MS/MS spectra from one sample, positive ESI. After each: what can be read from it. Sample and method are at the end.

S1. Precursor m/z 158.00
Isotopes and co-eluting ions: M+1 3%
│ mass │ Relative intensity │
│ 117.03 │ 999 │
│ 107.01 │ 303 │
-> Reads as inorganic or metal-containing ion. This scan alone may not settle the call. It comes off at 213 s. Collision energy 35.

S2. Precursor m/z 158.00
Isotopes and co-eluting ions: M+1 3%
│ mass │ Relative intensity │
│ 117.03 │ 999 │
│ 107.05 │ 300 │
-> Reads as inorganic or metal-containing ion. This scan alone may not settle the call. It comes off at 215 s. Collision energy 35.

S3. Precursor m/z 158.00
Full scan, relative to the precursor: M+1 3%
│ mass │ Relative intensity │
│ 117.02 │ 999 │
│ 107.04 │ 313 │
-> Reads as inorganic or metal-containing ion. This scan alone may not settle the call. It comes off at 218 s. Collision energy 35.

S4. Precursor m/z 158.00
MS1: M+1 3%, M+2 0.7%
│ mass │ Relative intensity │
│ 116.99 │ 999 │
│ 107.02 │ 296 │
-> Reads as inorganic or metal-containing ion. This scan alone may not settle the call. It comes off at 221 s. Collision energy 35.

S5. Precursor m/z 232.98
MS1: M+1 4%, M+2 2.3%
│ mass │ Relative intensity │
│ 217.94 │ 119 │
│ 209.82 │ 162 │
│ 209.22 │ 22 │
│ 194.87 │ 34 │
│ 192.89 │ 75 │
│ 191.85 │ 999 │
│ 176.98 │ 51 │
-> Reads as inorganic or metal-containing ion. This scan alone may not settle the call. It comes off at 242 s. Collision energy 35.

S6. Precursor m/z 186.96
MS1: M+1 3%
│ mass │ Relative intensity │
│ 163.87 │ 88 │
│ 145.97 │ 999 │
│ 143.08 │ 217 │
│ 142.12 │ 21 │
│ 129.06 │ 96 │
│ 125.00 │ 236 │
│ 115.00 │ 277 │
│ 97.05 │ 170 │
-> Reads as inorganic or metal-containing ion. This scan alone may not settle the call. It comes off at 242 s. Collision energy 35.

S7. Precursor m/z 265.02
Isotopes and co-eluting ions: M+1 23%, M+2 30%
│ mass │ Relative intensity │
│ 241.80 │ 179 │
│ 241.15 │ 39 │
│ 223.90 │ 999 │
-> Reads as inorganic or metal-containing ion. This scan alone may not settle the call. It comes off at 276 s. Collision energy 35.

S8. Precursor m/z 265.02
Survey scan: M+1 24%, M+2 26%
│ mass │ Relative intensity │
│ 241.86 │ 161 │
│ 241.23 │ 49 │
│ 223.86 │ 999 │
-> Reads as inorganic or metal-containing ion. This scan alone may not settle the call. It comes off at 278 s. Collision energy 35.

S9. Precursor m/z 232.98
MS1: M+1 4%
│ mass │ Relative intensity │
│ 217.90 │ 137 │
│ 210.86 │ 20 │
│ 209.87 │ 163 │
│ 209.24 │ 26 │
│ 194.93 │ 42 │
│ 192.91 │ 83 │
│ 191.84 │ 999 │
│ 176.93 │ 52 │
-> Reads as inorganic or metal-containing ion. This scan alone may not settle the call. It comes off at 290 s. Collision energy 35.

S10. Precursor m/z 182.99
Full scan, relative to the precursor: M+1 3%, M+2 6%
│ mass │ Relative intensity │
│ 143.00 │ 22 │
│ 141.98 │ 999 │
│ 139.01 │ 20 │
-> Reads as inorganic or metal-containing ion. This scan alone may not settle the call. It comes off at 296 s. Collision energy 35.

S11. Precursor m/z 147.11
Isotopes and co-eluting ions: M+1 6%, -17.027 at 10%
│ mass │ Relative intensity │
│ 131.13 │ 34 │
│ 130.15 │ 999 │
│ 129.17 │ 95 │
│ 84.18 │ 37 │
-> Best ion formula, uncertain: C6H15N2O2+. It comes off at 301 s. Collision energy 35.

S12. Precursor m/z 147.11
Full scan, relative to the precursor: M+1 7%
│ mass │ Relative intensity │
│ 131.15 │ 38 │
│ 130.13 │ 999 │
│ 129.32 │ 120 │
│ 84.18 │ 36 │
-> Best ion formula, uncertain: C6H15N2O2+. This scan alone may not settle the call. It comes off at 304 s. Collision energy 35.

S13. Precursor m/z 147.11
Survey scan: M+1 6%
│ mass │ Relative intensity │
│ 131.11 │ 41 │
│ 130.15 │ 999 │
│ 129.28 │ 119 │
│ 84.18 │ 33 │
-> Best ion formula, uncertain: C6H15N2O2+. This scan alone may not settle the call. It comes off at 306 s. Collision energy 35.

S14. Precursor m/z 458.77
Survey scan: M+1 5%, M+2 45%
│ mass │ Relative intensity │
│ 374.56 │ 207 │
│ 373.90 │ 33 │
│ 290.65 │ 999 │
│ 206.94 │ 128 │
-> Reads as inorganic or metal-containing ion. This scan alone may not settle the call. It comes off at 316 s. Collision energy 35.

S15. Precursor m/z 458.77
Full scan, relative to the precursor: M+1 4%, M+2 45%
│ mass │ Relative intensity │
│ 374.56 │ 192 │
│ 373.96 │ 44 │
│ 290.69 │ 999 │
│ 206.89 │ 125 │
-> Reads as inorganic or metal-containing ion. This scan alone may not settle the call. It comes off at 318 s. Collision energy 35.

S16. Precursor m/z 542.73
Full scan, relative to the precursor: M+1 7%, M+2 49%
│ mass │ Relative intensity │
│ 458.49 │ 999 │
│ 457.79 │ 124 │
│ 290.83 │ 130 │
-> Reads as inorganic or metal-containing ion. This scan alone may not settle the call. It comes off at 319 s. Collision energy 35.

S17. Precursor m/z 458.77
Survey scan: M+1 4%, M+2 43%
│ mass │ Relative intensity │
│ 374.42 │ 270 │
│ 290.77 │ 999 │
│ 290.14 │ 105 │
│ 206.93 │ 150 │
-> Reads as inorganic or metal-containing ion. It comes off at 319 s. Collision energy 35.

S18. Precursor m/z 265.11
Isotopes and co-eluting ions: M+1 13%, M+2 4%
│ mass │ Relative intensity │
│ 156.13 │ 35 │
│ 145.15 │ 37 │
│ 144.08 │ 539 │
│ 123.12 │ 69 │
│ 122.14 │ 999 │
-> Composition C12H17N4OS+; not identified further. This scan alone may not settle the call. It comes off at 331 s. Collision energy 35.

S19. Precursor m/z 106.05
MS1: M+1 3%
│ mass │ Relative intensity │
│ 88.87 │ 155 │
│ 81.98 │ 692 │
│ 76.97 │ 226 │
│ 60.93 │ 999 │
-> Best ion formula, uncertain: C3H8NO3+. It comes off at 334 s. Collision energy 35.

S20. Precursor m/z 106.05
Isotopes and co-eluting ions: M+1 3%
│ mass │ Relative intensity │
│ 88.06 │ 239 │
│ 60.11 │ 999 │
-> Composition C3H8NO3+; not identified further. This scan alone may not settle the call. It comes off at 336 s. Collision energy 35.

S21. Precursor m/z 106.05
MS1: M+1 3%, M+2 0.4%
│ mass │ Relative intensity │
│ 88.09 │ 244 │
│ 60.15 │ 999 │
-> Composition C3H8NO3+; not identified further. This scan alone may not settle the call. It comes off at 338 s. Collision energy 35.

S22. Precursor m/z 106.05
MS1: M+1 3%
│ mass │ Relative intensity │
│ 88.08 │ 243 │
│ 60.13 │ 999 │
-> Composition C3H8NO3+; not identified further. This scan alone may not settle the call. It comes off at 339 s. Collision energy 35.

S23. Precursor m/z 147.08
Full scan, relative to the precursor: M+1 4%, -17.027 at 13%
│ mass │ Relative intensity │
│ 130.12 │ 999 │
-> Best ion formula, uncertain: C5H11N2O3+. This ion alone may not settle the call. It comes off at 340 s. Collision energy 35.

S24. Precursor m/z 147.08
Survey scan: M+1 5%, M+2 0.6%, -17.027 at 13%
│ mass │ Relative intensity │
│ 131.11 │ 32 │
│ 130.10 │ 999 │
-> Best ion formula, uncertain: C5H11N2O3+. This ion alone may not settle the call. It comes off at 341 s. Collision energy 35.

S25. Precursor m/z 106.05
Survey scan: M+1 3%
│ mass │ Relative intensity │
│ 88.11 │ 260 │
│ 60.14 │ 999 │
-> Composition C3H8NO3+; not identified further. This scan alone may not settle the call. It comes off at 341 s. Collision energy 35.

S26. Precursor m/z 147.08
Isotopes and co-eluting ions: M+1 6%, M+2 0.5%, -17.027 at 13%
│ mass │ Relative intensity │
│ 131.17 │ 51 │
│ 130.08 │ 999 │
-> Composition C5H11N2O3+; not identified further. This scan alone may not settle the call. It comes off at 342 s. Collision energy 35.

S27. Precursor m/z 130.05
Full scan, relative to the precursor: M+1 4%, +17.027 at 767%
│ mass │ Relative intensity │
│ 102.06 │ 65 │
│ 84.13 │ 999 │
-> Best ion formula, uncertain: C5H8NO3+. It comes off at 343 s. Collision energy 35.

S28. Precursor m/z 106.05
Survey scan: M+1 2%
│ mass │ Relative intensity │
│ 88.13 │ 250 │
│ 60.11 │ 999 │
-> Composition C3H8NO3+; not identified further. This scan alone may not settle the call. It comes off at 343 s. Collision energy 35.

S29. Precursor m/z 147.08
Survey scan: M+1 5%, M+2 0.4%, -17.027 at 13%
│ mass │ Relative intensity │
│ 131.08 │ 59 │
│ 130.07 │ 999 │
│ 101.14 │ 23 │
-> Composition C5H11N2O3+; not identified further. This scan alone may not settle the call. It comes off at 344 s. Collision energy 35.

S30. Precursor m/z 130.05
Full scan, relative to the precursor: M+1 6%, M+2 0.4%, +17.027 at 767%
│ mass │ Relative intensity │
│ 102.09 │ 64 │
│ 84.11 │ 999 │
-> Best ion formula, uncertain: C5H8NO3+. This scan alone may not settle the call. It comes off at 344 s. Collision energy 35.

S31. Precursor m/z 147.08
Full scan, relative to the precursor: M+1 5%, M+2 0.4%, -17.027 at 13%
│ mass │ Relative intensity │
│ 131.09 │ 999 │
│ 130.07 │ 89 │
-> Best ion formula, uncertain: C5H11N2O3+. This ion alone may not settle the call. It comes off at 345 s. Collision energy 35.

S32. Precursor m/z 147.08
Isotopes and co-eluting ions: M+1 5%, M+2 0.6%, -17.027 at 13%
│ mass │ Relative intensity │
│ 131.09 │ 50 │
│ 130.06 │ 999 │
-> Best ion formula, uncertain: C5H11N2O3+. This scan alone may not settle the call. It comes off at 346 s. Collision energy 35.

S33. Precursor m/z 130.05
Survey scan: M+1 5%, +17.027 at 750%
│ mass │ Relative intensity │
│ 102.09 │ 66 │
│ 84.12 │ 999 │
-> Best ion formula, uncertain: C5H8NO3+. This ion alone may not settle the call. It comes off at 346 s. Collision energy 35.

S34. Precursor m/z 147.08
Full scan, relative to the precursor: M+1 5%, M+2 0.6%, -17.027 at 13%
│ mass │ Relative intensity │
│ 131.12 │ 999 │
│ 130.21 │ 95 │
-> Best ion formula, uncertain: C5H11N2O3+. This ion alone may not settle the call. It comes off at 346 s. Collision energy 35.

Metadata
Listed for the study as a whole: Physcomitrium patens, blank sample
MS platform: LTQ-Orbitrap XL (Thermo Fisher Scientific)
Run details: treatment: control; tissue: gametophore; strain: Gransden
Title: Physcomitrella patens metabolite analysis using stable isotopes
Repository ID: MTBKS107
